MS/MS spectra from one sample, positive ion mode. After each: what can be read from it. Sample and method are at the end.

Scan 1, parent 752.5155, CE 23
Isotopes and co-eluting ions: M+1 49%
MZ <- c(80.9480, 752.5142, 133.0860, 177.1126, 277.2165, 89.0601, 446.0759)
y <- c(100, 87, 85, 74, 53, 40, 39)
assignment <- c(NA, "precursor", "C6H13O3+", "C8H17O4+", "C18H29O2+", "C4H9O2+", NA)
Assignment: Composition C38H74NO13+; not identified further. Retention time: 3.1 min.

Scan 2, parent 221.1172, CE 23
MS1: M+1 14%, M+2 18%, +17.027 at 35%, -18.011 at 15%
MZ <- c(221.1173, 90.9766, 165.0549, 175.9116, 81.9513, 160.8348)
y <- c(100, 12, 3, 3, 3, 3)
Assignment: Tentative composition C13H17O3+. This scan alone may not settle the call. Retention time: 3.1 min.

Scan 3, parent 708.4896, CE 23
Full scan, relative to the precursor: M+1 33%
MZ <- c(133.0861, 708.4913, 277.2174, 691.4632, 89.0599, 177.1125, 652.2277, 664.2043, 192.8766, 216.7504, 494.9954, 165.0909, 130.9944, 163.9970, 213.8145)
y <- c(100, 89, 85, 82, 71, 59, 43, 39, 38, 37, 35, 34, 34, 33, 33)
assignment <- c("C6H13O3+", "precursor", NA, "C36H67O12+ loss of NH3", "C4H9O2+", "C8H17O4+", NA, NA, NA, NA, NA, "C10H13O2+", NA, NA, NA)
Assignment: Composition C36H70NO12+; not identified further. This scan alone may not settle the call. Retention time: 3.1 min.

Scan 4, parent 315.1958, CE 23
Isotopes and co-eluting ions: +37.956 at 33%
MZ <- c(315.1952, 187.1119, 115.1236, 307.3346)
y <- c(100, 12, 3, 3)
assignment <- c("precursor", "C13H15O+", NA, NA)
Assignment: Tentative composition C20H27O3+. Retention time: 3.1 min.

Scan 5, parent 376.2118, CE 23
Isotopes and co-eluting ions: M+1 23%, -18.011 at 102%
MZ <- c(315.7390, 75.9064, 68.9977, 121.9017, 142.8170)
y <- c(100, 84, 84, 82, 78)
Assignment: Tentative composition C21H30NO5+. Much of the strong signal is not assigned to this ion. Retention time: 3.1 min.

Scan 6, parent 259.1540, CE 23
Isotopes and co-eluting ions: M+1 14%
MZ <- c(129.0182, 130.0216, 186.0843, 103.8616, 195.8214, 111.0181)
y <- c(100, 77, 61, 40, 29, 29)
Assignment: Composition C13H23O5+; not identified further. This scan alone may not settle the call. Much of the strong signal is not assigned to this ion. Retention time: 3.1 min.

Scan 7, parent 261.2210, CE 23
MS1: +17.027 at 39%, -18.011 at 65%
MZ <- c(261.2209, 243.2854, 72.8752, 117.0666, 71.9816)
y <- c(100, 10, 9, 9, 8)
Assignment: Tentative composition C18H29O+. This scan alone may not settle the call. Retention time: 3.1 min.

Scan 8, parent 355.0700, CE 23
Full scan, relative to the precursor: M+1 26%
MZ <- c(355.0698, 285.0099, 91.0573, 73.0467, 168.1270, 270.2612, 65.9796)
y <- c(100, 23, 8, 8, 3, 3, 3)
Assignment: Reads as siloxane background ion. Retention time: 3.1 min.

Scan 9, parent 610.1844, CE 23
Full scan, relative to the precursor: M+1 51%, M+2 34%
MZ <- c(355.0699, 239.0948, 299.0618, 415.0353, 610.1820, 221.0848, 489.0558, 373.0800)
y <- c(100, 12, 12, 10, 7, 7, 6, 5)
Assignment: Reads as siloxane background ion. Retention time: 3.1 min.

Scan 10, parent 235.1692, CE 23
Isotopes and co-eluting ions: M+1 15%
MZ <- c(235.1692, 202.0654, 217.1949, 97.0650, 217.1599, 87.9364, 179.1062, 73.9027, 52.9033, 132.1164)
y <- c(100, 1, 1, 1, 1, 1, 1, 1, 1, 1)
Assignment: Composition C15H23O2+; not identified further. This scan alone may not settle the call. Retention time: 3.1 min.

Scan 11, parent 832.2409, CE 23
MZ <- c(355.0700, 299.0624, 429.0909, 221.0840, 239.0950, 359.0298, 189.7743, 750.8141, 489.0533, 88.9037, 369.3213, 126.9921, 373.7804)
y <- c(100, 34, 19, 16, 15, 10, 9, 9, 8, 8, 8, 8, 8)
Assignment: Reads as siloxane background ion. Retention time: 3.1 min.

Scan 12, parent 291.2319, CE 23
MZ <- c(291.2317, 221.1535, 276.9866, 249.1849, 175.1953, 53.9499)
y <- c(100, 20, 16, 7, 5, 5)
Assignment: Tentative composition C19H31O2+. The spectrum may be mixed. Retention time: 3.1 min.

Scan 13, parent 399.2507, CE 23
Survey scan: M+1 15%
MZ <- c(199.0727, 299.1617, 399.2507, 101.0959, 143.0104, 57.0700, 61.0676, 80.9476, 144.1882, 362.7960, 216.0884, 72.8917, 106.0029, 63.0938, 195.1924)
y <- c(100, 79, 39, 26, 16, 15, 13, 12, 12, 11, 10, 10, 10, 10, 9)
assignment <- c("C6H16O5P+", "C12H28O6P+", "precursor", "C6H13O+", "C2H8O5P+", "C4H9+", NA, NA, NA, NA, NA, NA, NA, NA, NA)
Assignment: [M+H]+ of C18H39O7P, probably Tri(butoxyethyl)phosphate, CCCCOCCOP(=O)(OCCOCCCC)OCCOCCCC. Retention time: 3.1 min.
Possible structures for C18H39O7P [M+H]+ (probability): Tri(butoxyethyl)phosphate, CCCCOCCOP(=O)(OCCOCCCC)OCCOCCCC 0.90; something else 0.10

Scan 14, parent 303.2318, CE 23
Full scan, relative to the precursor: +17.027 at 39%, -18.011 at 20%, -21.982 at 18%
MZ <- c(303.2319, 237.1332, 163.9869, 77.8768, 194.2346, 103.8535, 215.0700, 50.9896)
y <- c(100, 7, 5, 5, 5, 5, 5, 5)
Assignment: Tentative composition C20H31O2+. This scan alone may not settle the call. Retention time: 3.2 min.

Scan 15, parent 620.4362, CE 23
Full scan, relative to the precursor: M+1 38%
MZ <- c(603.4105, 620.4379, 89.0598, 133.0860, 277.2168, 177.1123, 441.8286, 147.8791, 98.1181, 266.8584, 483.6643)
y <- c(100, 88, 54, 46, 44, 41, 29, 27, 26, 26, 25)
assignment <- c("C32H59O10+ loss of NH3", "precursor", "C4H9O2+", "C6H13O3+", "C18H29O2+", "C8H17O4+", NA, NA, NA, NA, NA)
Assignment: [M+NH4]+ of C32H58O10; best candidate, uncertain: Igepal CA, CC(C)(C)CC(C)(C)c1ccc(OCCOCCOCCOCCOCCOCCOCCOCCOCCO)cc1. Retention time: 3.2 min.
Possible structures for C32H58O10 [M+NH4]+ (probability): Igepal CA, CC(C)(C)CC(C)(C)c1ccc(OCCOCCOCCOCCOCCOCCOCCOCCOCCO)cc1 0.65; CCCCCCCCc1ccc(OCCOCCOCCOCCOCCOCCOCCOCCOCCO)cc1 0.06; something else 0.29

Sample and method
Organism: Homo sapiens
MS platform: Thermo Orbitrap Exploris 240
Study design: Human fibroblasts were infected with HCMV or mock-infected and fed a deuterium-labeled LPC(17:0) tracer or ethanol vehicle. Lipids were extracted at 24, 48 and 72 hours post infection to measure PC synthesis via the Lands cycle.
Strain: HFF-hTERT fibroblasts
Material: cultured fibroblast cells
Time: 72 hours post infection
Treatment: HCMV infection (TB40/E-GFP)
Title: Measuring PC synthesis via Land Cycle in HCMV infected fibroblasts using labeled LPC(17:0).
